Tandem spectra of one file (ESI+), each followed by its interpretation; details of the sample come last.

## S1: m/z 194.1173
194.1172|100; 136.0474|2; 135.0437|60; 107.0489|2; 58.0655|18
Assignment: Tentatively (4-carboxyphenyl)methyl-trimethylazanium, C[N+](C)(C)Cc1ccc(C(=O)O)cc1 (C11H16NO2, [M]+). Observed at 3.2 min.
Chance of each structure for C11H16NO2 [M]+: (4-carboxyphenyl)methyl-trimethylazanium, C[N+](C)(C)Cc1ccc(C(=O)O)cc1 58%; (3-carboxyphenyl)methyl-trimethylazanium, C[N+](C)(C)Cc1cccc(C(=O)O)c1 6%; something else 36%
Peaks: 58.0655: C3H8N+; 107.0489: C7H7O+ (C4H9NO lost); 135.0437: C8H7O2+ (C3H9N lost); 194.1172: C11H16NO2+ precursor

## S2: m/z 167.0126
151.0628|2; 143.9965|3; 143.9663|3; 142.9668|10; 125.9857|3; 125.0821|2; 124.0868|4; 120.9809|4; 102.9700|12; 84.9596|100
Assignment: Reads as calcium adduct ion (CaC5H7N2O2+). Observed at 3.1 min.

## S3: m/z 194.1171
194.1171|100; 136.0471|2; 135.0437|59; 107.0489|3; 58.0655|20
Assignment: Tentatively (4-carboxyphenyl)methyl-trimethylazanium, C[N+](C)(C)Cc1ccc(C(=O)O)cc1 (C11H16NO2, [M]+). Observed at 2.7 min.
Chance of each structure for C11H16NO2 [M]+: (4-carboxyphenyl)methyl-trimethylazanium, C[N+](C)(C)Cc1ccc(C(=O)O)cc1 58%; (3-carboxyphenyl)methyl-trimethylazanium, C[N+](C)(C)Cc1cccc(C(=O)O)c1 6%; something else 36%
Peaks: 58.0655: C3H8N+; 107.0489: C7H7O+ (C4H9NO lost); 135.0437: C8H7O2+ (C3H9N lost); 194.1171: C11H16NO2+ precursor

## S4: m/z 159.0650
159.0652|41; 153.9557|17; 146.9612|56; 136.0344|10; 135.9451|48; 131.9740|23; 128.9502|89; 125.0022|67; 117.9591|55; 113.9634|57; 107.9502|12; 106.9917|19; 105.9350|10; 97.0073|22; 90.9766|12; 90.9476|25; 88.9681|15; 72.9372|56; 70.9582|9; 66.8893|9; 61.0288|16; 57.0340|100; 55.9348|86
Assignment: Tentative composition C7H11O4+. Much of the strong signal is not assigned to this ion. Observed at 2.9 min.

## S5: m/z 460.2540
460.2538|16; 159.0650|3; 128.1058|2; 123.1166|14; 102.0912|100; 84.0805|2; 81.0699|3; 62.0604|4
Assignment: Small ions: 123.1166 C9H15+, 102.0912 C5H12NO+. Formula candidates: C22H38NO9+ (79% of fragment height). Observed at 3.0 min.

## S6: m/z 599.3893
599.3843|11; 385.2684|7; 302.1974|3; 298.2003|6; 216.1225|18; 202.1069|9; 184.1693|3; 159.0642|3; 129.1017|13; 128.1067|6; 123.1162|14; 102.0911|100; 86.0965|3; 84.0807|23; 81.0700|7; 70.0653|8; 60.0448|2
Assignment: Small ions: 129.1017 C6H13N2O+, 128.1067 C7H14NO+, 123.1162 C9H15+, 102.0911 C5H12NO+, 84.0807 C5H10N+, 81.0700 C6H9+, 70.0653 C4H8N+. Commonly read as 84.0807 (lysine or pipecolate immonium), though other structures fit. Formula candidates: C31H55N2O9+ (98% of fragment height). Observed at 2.7 min.

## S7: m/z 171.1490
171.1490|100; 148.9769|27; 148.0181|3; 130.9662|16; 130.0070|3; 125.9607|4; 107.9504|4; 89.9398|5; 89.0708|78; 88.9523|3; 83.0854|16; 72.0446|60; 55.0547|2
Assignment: Tentatively 3-Cyclohexyl-1,1-dimethylurea, CN(C)C(=O)NC1CCCCC1 (C9H18N2O, [M+H]+). Observed at 3.1 min.
Chance of each structure for C9H18N2O [M+H]+: 3-Cyclohexyl-1,1-dimethylurea, CN(C)C(=O)NC1CCCCC1 59%; something else 41%
Peaks: 72.0446: C3H6NO+ (C6H13N lost); 83.0854: C6H11+ (C3H8N2O lost); 89.0708: C3H9N2O+ (C6H10 lost); 171.1490: C9H19N2O+ precursor

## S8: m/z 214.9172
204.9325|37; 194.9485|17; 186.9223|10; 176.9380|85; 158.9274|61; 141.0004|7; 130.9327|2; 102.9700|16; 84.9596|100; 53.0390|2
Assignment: Reads as inorganic or metal-containing ion. Observed at 2.8 min.

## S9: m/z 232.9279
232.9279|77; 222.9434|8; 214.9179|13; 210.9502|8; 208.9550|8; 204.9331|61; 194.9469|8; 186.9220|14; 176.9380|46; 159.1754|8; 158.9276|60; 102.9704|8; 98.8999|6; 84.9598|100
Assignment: Reads as inorganic or metal-containing ion. Observed at 3.0 min.

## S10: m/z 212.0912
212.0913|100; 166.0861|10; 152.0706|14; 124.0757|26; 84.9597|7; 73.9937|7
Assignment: C10H14NO4+; most likely C10H13NO4 as [M+H]+. No structure assigned. Observed at 2.8 min.
Peaks: 124.0757: C7H10NO+ (C3H4O3 lost); 152.0706: C8H10NO2+ (C2H4O2 lost); 166.0861: C9H12NO2+ (CH2O2 lost); 212.0913: C10H14NO4+ precursor

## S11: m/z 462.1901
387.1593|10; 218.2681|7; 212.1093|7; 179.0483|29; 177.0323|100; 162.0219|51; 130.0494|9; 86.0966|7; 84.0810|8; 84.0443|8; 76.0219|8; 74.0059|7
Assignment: C19H32N3O8S+; most likely C19H31N3O8S as [M+H]+. No structure assigned. Observed at 3.3 min.
Peaks: 74.0059: C2H4NS+; 76.0219: C2H6NS+; 84.0443: C4H6NO+; 84.0810: C5H10N+; 86.0966: C5H12N+; 130.0494: C5H8NO3+; 162.0219: C5H8NO3S+; 212.1093: C11H18NOS+; 387.1593: C17H27N2O6S+ (C2H5NO2 lost)

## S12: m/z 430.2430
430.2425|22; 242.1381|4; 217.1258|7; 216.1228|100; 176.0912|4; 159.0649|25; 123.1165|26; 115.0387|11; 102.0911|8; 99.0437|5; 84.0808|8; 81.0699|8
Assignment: Likely COC(=O)CCC(=O)OCCN1C(C)(C)CC(OC(=O)CCC(=O)OC)CC1(C)C (C21H35NO8, [M+H]+). Class: Carboxylic acids and derivatives. Observed at 3.1 min.
Chance of each structure for C21H35NO8 [M+H]+: COC(=O)CCC(=O)OCCN1C(C)(C)CC(OC(=O)CCC(=O)OC)CC1(C)C 78%; something else 22%
Peaks: 81.0699: C6H9+; 84.0808: C5H10N+ tetrahydropyridinium (piperidine type); 99.0437: C5H7O2+; 102.0911: C5H12NO+; 115.0387: C5H7O3+; 123.1165: C9H15+; 159.0649: C7H11O4+; 176.0912: C7H14NO4+; 216.1228: C10H18NO4+; 242.1381: C12H20NO4+; 430.2425: C21H36NO8+ precursor

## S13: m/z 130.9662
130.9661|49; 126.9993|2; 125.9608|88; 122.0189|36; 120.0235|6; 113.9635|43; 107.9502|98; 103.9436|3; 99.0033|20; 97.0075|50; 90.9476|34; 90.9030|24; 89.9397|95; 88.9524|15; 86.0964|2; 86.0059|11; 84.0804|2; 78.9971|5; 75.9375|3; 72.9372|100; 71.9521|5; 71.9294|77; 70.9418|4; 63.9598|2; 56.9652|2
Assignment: Reads as iron adduct ion (FeC2H5NO2+). Observed at 3.0 min.

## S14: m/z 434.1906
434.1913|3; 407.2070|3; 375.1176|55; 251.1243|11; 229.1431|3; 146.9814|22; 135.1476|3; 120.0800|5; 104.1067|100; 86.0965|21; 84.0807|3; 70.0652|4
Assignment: A weak lead: LPC 9:1;O, C17H34NO8P, [M+Na]+. Observed at 2.7 min.
Peaks: 70.0652: C4H8N+; 86.0965: C5H12N+; 104.1067: C5H14NO+; 120.0800: C8H10N+; 146.9814: C2H5NaO4P+; 251.1243: C12H20NaO4+; 375.1176: C14H25NaO8P+ (C3H9N lost); 434.1913: C17H34NNaO8P+ precursor

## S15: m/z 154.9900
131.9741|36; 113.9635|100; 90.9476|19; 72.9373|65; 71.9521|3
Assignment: Reads as inorganic or metal-containing ion. Observed at 3.1 min.

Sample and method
Organism: Mus musculus
MS platform: Q Exactive
Study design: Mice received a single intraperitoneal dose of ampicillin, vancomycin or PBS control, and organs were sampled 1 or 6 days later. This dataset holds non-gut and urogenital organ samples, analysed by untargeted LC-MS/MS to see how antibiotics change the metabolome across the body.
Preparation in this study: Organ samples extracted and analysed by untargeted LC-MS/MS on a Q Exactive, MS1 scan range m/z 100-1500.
Run details: material: lung; sex: female
Study: ABX 3D Mouse Plates 22-28
